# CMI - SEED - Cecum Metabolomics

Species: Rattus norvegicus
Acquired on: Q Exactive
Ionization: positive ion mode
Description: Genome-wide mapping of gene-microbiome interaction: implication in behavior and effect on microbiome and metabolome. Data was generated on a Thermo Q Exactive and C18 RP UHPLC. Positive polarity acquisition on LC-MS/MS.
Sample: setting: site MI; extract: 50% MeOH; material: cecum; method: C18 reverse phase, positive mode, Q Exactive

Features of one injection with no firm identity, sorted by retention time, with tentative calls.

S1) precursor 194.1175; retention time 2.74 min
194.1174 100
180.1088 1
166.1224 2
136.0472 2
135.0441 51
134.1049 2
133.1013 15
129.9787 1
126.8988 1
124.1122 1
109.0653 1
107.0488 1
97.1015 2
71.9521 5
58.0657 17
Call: [M]+ of C11H16NO2; best candidate, uncertain: (4-carboxyphenyl)methyl-trimethylazanium, C[N+](C)(C)Cc1ccc(C(=O)O)cc1.
Peak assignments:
- 58.0657: C3H8N+
- 133.1013: C10H13+ loss of CH3NO2
- 135.0441: C8H7O2+ loss of C3H9N
- 194.1174: precursor
Chance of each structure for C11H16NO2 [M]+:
- (4-carboxyphenyl)methyl-trimethylazanium, C[N+](C)(C)Cc1ccc(C(=O)O)cc1 55%
- (3-carboxyphenyl)methyl-trimethylazanium, C[N+](C)(C)Cc1cccc(C(=O)O)c1 6%
- something else 39%

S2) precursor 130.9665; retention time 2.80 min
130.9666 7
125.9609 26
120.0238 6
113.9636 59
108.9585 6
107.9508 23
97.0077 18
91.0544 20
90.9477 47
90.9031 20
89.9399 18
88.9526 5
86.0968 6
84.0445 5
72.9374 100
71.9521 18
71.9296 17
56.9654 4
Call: Likely inorganic or metal-containing ion.

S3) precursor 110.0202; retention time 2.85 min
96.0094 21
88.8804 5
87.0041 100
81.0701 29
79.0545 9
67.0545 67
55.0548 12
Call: Probably not a sample metabolite as such: magnesium adduct ion, MgC2H4N3O+. This scan alone may not settle the call.

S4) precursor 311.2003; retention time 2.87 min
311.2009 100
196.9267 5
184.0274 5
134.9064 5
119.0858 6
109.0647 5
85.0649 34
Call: [M+H]+ of C21H26O2; best candidate, uncertain: Gestodene, C#CC1(O)C=CC2C3CCC4=CC(=O)CCC4C3CCC21CC.
Peak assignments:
- 85.0649: C5H9O+
- 109.0647: C7H9O+
- 119.0858: C9H11+
- 311.2009: precursor
Chance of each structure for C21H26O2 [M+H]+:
- Gestodene, C#CC1(O)C=CC2C3CCC4=CC(=O)CCC4C3CCC21CC 55%
- CC(=O)C1CCC2C3CCC4=CC(=O)C=CC4(C)C3=CCC12C 5%
- something else 40%

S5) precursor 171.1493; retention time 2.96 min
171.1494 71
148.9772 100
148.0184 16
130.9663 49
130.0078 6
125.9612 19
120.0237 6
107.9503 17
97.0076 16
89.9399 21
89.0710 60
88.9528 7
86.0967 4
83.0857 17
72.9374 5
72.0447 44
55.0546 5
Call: Ion formula probably C9H19N2O+. Much of the strong signal is not assigned to this ion.

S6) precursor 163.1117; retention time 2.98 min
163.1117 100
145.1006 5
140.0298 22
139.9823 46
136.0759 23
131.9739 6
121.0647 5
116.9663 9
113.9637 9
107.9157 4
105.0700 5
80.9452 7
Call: Ion formula C11H15O+; adduct and structure open. This scan alone may not settle the call.

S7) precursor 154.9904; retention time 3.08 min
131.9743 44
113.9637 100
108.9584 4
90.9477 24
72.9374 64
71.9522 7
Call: Likely inorganic or metal-containing ion.

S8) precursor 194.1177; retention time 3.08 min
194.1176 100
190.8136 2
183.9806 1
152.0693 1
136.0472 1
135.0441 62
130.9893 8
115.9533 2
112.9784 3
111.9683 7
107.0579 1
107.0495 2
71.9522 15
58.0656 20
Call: Likely formula C11H16NO2 ([M]+, ion C11H16NO2+).
Peak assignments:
- 58.0656: C3H8N+
- 135.0441: C8H7O2+ loss of C3H9N
- 194.1176: precursor
Chance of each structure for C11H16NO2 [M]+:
- (4-carboxyphenyl)methyl-trimethylazanium, C[N+](C)(C)Cc1ccc(C(=O)O)cc1 48%
- (3-carboxyphenyl)methyl-trimethylazanium, C[N+](C)(C)Cc1cccc(C(=O)O)c1 3%
- something else 49%

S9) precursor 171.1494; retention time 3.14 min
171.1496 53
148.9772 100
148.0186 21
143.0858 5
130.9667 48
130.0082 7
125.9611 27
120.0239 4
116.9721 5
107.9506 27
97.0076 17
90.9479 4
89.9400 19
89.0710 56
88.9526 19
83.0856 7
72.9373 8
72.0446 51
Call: Ion formula probably C9H19N2O+. Much of the strong signal is not assigned to this ion.

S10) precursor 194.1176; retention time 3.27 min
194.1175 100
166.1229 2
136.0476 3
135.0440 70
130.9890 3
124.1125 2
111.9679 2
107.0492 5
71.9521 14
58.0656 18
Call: [M]+ of C11H16NO2; best candidate, uncertain: (4-carboxyphenyl)methyl-trimethylazanium, C[N+](C)(C)Cc1ccc(C(=O)O)cc1.
Peak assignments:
- 58.0656: C3H8N+
- 107.0492: C7H7O+ loss of C4H9NO
- 135.0440: C8H7O2+ loss of C3H9N
- 194.1175: precursor
Chance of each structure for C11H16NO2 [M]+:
- (4-carboxyphenyl)methyl-trimethylazanium, C[N+](C)(C)Cc1ccc(C(=O)O)cc1 56%
- (3-carboxyphenyl)methyl-trimethylazanium, C[N+](C)(C)Cc1cccc(C(=O)O)c1 6%
- something else 38%

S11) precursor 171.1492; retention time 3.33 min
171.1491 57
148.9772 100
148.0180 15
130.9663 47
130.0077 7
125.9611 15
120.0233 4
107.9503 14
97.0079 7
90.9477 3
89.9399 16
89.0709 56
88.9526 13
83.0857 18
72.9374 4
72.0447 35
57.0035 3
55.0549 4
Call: Ion formula probably C9H19N2O+. Much of the strong signal is not assigned to this ion.

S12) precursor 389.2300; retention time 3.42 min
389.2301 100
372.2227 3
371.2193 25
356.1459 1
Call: Likely formula C21H34O5 ([M+Na]+, ion C21H34NaO5+).
Peak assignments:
- 371.2193: C21H32NaO4+ loss of H2O
- 389.2301: precursor
Chance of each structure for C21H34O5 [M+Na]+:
- Arbaprostil, CCCCCC(C)(O)C=CC1C(O)CC(=O)C1CC=CCCCC(=O)O 44%
- 15(R)-15-methyl Prostaglandin D2, CCCCCC(C)(O)C=CC1C(=O)CC(O)C1CC=CCCCC(=O)O 8%
- CCCCC(C)C(O)C=CC1C(O)CC(=O)C1CC=CCCCC(=O)O 5%
- something else 43%

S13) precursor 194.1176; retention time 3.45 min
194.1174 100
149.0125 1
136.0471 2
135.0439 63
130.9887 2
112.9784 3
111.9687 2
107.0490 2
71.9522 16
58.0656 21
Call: Likely formula C11H16NO2 ([M]+, ion C11H16NO2+).
Peak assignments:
- 58.0656: C3H8N+
- 135.0439: C8H7O2+ loss of C3H9N
- 194.1174: precursor
Chance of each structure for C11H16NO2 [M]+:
- (4-carboxyphenyl)methyl-trimethylazanium, C[N+](C)(C)Cc1ccc(C(=O)O)cc1 48%
- (3-carboxyphenyl)methyl-trimethylazanium, C[N+](C)(C)Cc1cccc(C(=O)O)c1 3%
- something else 49%

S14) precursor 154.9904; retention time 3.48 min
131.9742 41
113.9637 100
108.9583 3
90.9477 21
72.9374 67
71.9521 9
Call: Likely inorganic or metal-containing ion.

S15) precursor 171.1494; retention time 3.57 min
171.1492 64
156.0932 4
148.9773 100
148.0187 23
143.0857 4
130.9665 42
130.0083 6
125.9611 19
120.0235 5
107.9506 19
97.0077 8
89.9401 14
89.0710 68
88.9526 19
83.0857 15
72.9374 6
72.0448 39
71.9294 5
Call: Ion formula probably C9H19N2O+. Much of the strong signal is not assigned to this ion.

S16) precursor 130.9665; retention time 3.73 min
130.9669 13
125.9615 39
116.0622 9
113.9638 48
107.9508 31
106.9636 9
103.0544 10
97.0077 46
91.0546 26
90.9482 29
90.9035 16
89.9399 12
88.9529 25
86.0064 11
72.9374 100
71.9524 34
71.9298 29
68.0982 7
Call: Likely inorganic or metal-containing ion.

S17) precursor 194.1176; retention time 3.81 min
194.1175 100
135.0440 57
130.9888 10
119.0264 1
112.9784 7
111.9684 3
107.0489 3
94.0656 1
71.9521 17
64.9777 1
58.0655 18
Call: Likely formula C11H16NO2 ([M]+, ion C11H16NO2+).
Peak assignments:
- 58.0655: C3H8N+
- 107.0489: C7H7O+ loss of C4H9NO
- 135.0440: C8H7O2+ loss of C3H9N
- 194.1175: precursor
Chance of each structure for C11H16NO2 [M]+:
- (4-carboxyphenyl)methyl-trimethylazanium, C[N+](C)(C)Cc1ccc(C(=O)O)cc1 48%
- (3-carboxyphenyl)methyl-trimethylazanium, C[N+](C)(C)Cc1cccc(C(=O)O)c1 3%
- something else 49%

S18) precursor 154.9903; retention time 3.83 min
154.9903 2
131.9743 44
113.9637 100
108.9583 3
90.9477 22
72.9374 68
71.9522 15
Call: Likely inorganic or metal-containing ion.

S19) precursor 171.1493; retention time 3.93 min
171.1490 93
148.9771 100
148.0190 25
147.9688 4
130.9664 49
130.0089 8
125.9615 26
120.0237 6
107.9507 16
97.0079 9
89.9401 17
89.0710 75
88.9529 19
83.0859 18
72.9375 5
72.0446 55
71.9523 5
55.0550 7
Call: Ion formula probably C9H19N2O+.

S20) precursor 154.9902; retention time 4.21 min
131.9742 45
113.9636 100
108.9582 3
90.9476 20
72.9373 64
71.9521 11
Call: Likely inorganic or metal-containing ion.

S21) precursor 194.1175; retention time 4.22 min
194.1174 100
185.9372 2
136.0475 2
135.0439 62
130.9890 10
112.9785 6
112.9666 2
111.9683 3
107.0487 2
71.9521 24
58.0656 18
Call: Likely formula C11H16NO2 ([M]+, ion C11H16NO2+).
Peak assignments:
- 58.0656: C3H8N+
- 135.0439: C8H7O2+ loss of C3H9N
- 194.1174: precursor
Chance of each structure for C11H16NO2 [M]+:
- (4-carboxyphenyl)methyl-trimethylazanium, C[N+](C)(C)Cc1ccc(C(=O)O)cc1 48%
- (3-carboxyphenyl)methyl-trimethylazanium, C[N+](C)(C)Cc1cccc(C(=O)O)c1 3%
- something else 49%

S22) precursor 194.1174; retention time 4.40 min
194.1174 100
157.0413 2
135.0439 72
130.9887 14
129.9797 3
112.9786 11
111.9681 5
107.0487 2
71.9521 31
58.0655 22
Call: Likely formula C11H16NO2 ([M]+, ion C11H16NO2+).
Peak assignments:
- 58.0655: C3H8N+
- 135.0439: C8H7O2+ loss of C3H9N
- 194.1174: precursor
Chance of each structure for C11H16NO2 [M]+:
- (4-carboxyphenyl)methyl-trimethylazanium, C[N+](C)(C)Cc1ccc(C(=O)O)cc1 48%
- (3-carboxyphenyl)methyl-trimethylazanium, C[N+](C)(C)Cc1cccc(C(=O)O)c1 3%
- something else 49%

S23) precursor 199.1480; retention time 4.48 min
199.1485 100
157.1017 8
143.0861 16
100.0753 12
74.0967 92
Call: Ion formula C15H19+; adduct and structure open. This scan alone may not settle the call.

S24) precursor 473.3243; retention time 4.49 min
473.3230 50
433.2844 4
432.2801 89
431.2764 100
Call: Tentatively CC(C)OC(=O)CCC(C)C1CCC2C3C(O)CC4CC(O)CCC4(C)C3CC(O)C12C or a related isomer (C27H46O5, [M+Na]+).
Peak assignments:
- 431.2764: C24H40NaO5+ loss of C3H6
- 473.3230: precursor
Chance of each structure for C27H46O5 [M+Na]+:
- CC(C)OC(=O)CCC(C)C1CCC2C3C(O)CC4CC(O)CCC4(C)C3CC(O)C12C 21%
- CC(C)OC(=O)CCC(C)C1CCC2C3C(O)C(O)C4CC(O)CCC4(C)C3CCC12C 20%
- CC(C)OC1CC2CC(O)CCC2(C)C2CC(O)C3(C)C(C(C)CCC(=O)O)CCC3C12 4%
- something else 55%

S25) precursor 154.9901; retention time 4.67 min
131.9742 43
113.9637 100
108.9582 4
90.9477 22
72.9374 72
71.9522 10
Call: Likely inorganic or metal-containing ion.
